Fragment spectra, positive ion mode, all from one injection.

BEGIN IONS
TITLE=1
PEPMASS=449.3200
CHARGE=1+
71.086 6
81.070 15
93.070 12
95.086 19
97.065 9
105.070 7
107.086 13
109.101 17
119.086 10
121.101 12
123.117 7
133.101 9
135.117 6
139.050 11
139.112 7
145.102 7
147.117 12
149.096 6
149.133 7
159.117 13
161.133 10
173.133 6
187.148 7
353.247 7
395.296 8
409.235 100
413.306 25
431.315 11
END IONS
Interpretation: Fragments with one fitting formula: 173.133 C13H17+, 161.133 C12H17+, 159.117 C12H15+, 149.133 C11H17+, 147.117 C11H15+, 145.102 C11H13+, 135.117 C10H15+, 133.101 C10H13+, 123.117 C9H15+, 121.101 C9H13+, 119.086 C9H11+, 109.101 C8H13+, 107.086 C8H11+, 105.070 C8H9+, 95.086 C7H11+, 93.070 C7H9+, 81.070 C6H9+, 71.086 C5H11+. Retention 249 s.

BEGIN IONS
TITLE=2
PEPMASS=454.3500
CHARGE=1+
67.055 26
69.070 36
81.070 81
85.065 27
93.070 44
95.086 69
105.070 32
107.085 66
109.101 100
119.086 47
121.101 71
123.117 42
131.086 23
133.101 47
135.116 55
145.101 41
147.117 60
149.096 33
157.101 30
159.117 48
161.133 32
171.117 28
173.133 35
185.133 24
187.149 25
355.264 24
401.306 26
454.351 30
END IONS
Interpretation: Ion C26H48NO5+, likely [M+NH4]+ of C26H44O5; structure open. Retention 258 s.
Peaks:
  67.055 = C5H7+
  69.070 = C5H9+
  81.070 = C6H9+
  85.065 = C5H9O+
  93.070 = C7H9+
  95.086 = C7H11+
  105.070 = C8H9+
  107.085 = C8H11+
  109.101 = C8H13+
  119.086 = C9H11+
  121.101 = C9H13+
  123.117 = C9H15+
  131.086 = C10H11+
  133.101 = C10H13+
  135.116 = C10H15+
  145.101 = C11H13+
  147.117 = C11H15+
  149.096 = C10H13O+
  157.101 = C12H13+
  159.117 = C12H15+
  161.133 = C12H17+
  171.117 = C13H15+
  173.133 = C13H17+
  185.133 = C14H17+
  187.149 = C14H19+
  355.264 = C24H35O2+ loss of C2H13NO3
  401.306 = C26H41O3+ loss of 2 H2O + NH3
  454.351 = precursor

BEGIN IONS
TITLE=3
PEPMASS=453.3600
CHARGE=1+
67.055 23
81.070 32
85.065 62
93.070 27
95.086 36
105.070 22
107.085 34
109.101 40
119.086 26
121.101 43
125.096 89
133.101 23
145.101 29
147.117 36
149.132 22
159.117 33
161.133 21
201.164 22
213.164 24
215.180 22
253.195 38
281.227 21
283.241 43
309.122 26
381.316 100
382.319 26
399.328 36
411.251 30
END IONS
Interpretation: Tentatively 5beta-Bufol, CC(CCCC(C)(O)CO)C1CCC2C3C(O)CC4CC(O)CCC4(C)C3CC(O)C12C or a related isomer (C27H48O5, [M+H]+). Class: Steroids and steroid derivatives. Retention 253 s.
Peaks:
  67.055 = C5H7+
  81.070 = C6H9+
  85.065 = C5H9O+
  93.070 = C7H9+
  95.086 = C7H11+
  105.070 = C8H9+
  107.085 = C8H11+
  109.101 = C8H13+
  119.086 = C9H11+
  121.101 = C9H13+
  125.096 = C8H13O+
  133.101 = C10H13+
  145.101 = C11H13+
  147.117 = C11H15+
  149.132 = C11H17+
  159.117 = C12H15+
  161.133 = C12H17+
  201.164 = C15H21+
  213.164 = C16H21+
  215.180 = C16H23+
  381.316 = C27H41O+ loss of H8O4
  399.328 = C27H43O2+ loss of 3 H2O

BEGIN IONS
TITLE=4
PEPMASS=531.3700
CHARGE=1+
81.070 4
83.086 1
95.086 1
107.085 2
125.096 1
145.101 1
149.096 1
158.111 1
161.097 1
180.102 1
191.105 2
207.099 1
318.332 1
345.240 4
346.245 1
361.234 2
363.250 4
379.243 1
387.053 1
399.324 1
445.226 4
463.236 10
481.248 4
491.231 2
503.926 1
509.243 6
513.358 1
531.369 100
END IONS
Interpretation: Ion formula probably C32H51O6+. This scan alone may not settle the call. Retention 253 s.

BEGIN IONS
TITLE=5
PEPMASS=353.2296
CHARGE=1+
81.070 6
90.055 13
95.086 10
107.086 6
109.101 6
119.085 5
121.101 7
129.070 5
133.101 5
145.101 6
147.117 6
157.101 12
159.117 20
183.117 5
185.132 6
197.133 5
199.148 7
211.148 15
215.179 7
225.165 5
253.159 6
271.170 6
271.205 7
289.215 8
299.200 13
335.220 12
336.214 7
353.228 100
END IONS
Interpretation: Mass differences fit H2O to 335.220, CH2O2 + H2O to 289.215. Fragments with one fitting formula: 159.117 C12H15+, 157.101 C12H13+, 147.117 C11H15+, 145.101 C11H13+, 133.101 C10H13+, 129.070 C10H9+, 121.101 C9H13+, 119.085 C9H11+, 109.101 C8H13+, 107.086 C8H11+, 95.086 C7H11+, 90.055 C3H8NO2+, 81.070 C6H9+. Retention 252 s.

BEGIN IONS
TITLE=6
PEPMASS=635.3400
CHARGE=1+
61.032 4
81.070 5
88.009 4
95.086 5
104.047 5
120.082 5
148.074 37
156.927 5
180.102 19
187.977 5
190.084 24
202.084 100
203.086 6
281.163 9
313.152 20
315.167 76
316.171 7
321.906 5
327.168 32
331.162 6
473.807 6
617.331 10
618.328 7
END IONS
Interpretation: Ion formula probably C33H48N4NaO7+. Retention 253 s.
Peaks:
  81.070 = C6H9+
  95.086 = C7H11+
  104.047 = C5H7NNa+
  120.082 = C8H10N+
  148.074 = C7H11NNaO+
  180.102 = C10H14NO2+
  190.084 = C9H13NNaO2+
  617.331 = C33H46N4NaO6+ loss of H2O

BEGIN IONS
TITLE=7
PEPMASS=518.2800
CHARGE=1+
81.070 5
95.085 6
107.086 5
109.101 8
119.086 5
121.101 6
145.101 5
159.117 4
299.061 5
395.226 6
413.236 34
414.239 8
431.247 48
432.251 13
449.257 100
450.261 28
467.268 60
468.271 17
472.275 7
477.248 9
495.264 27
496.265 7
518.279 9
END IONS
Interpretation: Fragments with one fitting formula: 121.101 C9H13+, 109.101 C8H13+, 95.085 C7H11+, 81.070 C6H9+. Retention 260 s.

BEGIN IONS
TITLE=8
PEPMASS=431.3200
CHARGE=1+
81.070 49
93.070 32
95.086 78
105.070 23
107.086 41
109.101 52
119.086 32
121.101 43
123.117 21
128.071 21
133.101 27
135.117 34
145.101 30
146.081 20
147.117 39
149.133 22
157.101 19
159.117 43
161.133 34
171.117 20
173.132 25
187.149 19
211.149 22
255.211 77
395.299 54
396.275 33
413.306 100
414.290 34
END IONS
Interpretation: Mass differences fit 2 H2O to 395.299. Fragments with one fitting formula: 173.132 C13H17+, 171.117 C13H15+, 161.133 C12H17+, 159.117 C12H15+, 157.101 C12H13+, 149.133 C11H17+, 147.117 C11H15+, 146.081 C6H12NO3+, 145.101 C11H13+, 135.117 C10H15+, 133.101 C10H13+, 123.117 C9H15+, 121.101 C9H13+, 119.086 C9H11+, 109.101 C8H13+, 107.086 C8H11+, 105.070 C8H9+, 95.086 C7H11+, 93.070 C7H9+, 81.070 C6H9+. Retention 252 s.

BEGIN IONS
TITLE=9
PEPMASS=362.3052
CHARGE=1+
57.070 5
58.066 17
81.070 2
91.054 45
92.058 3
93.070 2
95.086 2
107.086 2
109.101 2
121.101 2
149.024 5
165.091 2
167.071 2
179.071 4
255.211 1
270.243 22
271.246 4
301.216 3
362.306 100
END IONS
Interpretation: [M]+ of C23H40NO2; probably C[N+](C)(CCCCCCCCCCCCCC(=O)O)Cc1ccccc1 or a near isomer. Class: Benzene and substituted derivatives. Retention 261 s.
Ranked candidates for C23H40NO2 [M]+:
  C[N+](C)(CCCCCCCCCCCCCC(=O)O)Cc1ccccc1, p=0.74
  something else, p=0.26
Peaks:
  57.070 = C4H9+
  58.066 = C3H8N+
  91.054 = C7H7+
  95.086 = C7H11+
  109.101 = C8H13+
  270.243 = C16H32NO2+ loss of C7H8
  362.306 = precursor

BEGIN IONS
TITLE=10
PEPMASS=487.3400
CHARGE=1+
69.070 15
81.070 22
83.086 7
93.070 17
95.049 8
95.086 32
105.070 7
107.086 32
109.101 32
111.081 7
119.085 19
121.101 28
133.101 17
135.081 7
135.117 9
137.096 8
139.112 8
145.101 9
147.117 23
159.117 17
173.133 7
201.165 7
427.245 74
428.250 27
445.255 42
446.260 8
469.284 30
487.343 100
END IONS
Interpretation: The ion is C30H47O5+. Retention 251 s.
Peaks:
  69.070 = C5H9+
  81.070 = C6H9+
  83.086 = C6H11+
  93.070 = C7H9+
  95.049 = C6H7O+
  95.086 = C7H11+
  105.070 = C8H9+
  107.086 = C8H11+
  109.101 = C8H13+
  111.081 = C7H11O+
  119.085 = C9H11+
  121.101 = C9H13+
  133.101 = C10H13+
  135.081 = C9H11O+
  135.117 = C10H15+
  137.096 = C9H13O+
  139.112 = C9H15O+
  145.101 = C11H13+
  147.117 = C11H15+
  159.117 = C12H15+
  173.133 = C13H17+
  201.165 = C15H21+
  487.343 = precursor

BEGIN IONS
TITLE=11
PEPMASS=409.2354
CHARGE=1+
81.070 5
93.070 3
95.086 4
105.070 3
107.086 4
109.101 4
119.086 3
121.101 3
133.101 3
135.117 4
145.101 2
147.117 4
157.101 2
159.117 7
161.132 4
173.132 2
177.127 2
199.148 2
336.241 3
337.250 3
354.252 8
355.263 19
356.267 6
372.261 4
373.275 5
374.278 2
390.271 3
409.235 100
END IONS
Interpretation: Ion formula probably C24H34NaO4+. Retention 249 s.
Peaks:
  81.070 = C6H9+
  93.070 = C7H9+
  95.086 = C7H11+
  105.070 = C8H9+
  107.086 = C8H11+
  109.101 = C8H13+
  119.086 = C9H11+
  121.101 = C9H13+
  133.101 = C10H13+
  135.117 = C10H15+
  145.101 = C11H13+
  147.117 = C11H15+
  157.101 = C12H13+
  159.117 = C12H15+
  161.132 = C12H17+
  173.132 = C13H17+
  177.127 = C12H17O+
  199.148 = C15H19+
  336.241 = C22H33NaO+•
  409.235 = precursor

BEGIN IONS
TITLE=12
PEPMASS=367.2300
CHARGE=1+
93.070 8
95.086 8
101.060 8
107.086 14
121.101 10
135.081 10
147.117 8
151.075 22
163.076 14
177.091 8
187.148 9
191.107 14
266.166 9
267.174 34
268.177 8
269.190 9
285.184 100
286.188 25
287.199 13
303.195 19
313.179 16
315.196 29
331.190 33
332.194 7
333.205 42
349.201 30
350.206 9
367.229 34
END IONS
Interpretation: Ion formula probably C20H32NO5+. What was isolated is the M+1 isotope of that ion. Retention 254 s.

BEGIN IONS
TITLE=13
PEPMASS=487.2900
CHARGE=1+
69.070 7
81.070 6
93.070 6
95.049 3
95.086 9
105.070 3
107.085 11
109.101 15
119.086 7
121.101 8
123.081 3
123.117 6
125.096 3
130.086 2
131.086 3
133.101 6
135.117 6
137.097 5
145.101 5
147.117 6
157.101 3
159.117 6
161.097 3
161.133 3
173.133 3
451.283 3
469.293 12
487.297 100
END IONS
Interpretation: Fragments with one fitting formula: 173.133 C13H17+, 161.133 C12H17+, 159.117 C12H15+, 157.101 C12H13+, 147.117 C11H15+, 145.101 C11H13+, 137.097 C9H13O+, 135.117 C10H15+, 133.101 C10H13+, 131.086 C10H11+, 123.117 C9H15+, 121.101 C9H13+, 119.086 C9H11+, 109.101 C8H13+, 107.085 C8H11+, 105.070 C8H9+, 95.086 C7H11+, 93.070 C7H9+, 81.070 C6H9+, 69.070 C5H9+. Retention 256 s.

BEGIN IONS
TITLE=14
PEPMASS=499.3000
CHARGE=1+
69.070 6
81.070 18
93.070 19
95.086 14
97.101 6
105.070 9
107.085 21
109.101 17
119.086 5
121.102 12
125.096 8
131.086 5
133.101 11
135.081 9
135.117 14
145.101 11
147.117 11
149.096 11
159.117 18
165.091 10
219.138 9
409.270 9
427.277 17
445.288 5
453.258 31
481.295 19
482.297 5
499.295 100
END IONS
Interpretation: Mass differences fit C2H6O to 453.258. Fragments with one fitting formula: 159.117 C12H15+, 147.117 C11H15+, 145.101 C11H13+, 135.117 C10H15+, 133.101 C10H13+, 131.086 C10H11+, 121.102 C9H13+, 119.086 C9H11+, 109.101 C8H13+, 107.085 C8H11+, 105.070 C8H9+, 97.101 C7H13+, 95.086 C7H11+, 93.070 C7H9+, 81.070 C6H9+, 69.070 C5H9+. Retention 257 s.

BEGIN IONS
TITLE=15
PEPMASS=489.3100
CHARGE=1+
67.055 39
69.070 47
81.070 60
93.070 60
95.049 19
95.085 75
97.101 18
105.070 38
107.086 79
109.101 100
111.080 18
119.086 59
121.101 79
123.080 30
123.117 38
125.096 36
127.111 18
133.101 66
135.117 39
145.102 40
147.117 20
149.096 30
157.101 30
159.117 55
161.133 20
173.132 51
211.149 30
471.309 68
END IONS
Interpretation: Fragments with one fitting formula: 173.132 C13H17+, 161.133 C12H17+, 159.117 C12H15+, 147.117 C11H15+, 145.102 C11H13+, 135.117 C10H15+, 133.101 C10H13+, 123.117 C9H15+, 121.101 C9H13+, 119.086 C9H11+, 109.101 C8H13+, 107.086 C8H11+, 105.070 C8H9+, 97.101 C7H13+, 95.085 C7H11+, 93.070 C7H9+, 81.070 C6H9+, 69.070 C5H9+, 67.055 C5H7+. Formula candidates: C31H41N2O3+ 0.12. Retention 250 s.

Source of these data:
Organism or sample type: Rattus norvegicus
MS platform: Q Exactive
Sample: material: feces
Dataset: ONR RatStudy
